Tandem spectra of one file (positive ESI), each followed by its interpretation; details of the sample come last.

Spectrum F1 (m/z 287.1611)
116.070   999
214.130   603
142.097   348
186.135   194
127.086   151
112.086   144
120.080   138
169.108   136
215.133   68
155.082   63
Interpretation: Small ions: 116.070 C5H10NO2+. Tentative formulas, best first: C13H23N2O5+, score 0.24. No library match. Observed at 2.2 min.

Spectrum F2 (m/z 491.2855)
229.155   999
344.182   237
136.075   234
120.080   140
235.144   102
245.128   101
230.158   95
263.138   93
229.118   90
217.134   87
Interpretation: Tentative composition C25H39N4O6+. Observed at 2.5 min.
Peaks: 120.080 C8H10N+; 136.075 C8H10NO+; 217.134 C13H17N2O+; 229.118 C10H17N2O4+; 229.155 C11H21N2O3+; 235.144 C13H19N2O2+; 245.128 C14H17N2O2+; 263.138 C14H19N2O3+

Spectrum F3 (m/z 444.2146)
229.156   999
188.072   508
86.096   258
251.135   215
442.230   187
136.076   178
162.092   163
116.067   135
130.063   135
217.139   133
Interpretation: Small ions: 86.096 C5H12N+. Commonly read as 86.096 (leucine or isoleucine immonium), though other structures fit. Formula: undetermined. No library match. Observed at 3.1 min.

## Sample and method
Organism or sample type: Escherichia coli
Acquired on: maXis 4G
Sample: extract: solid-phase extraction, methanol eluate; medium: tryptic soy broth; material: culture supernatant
Data set: AMG Bloom Attack
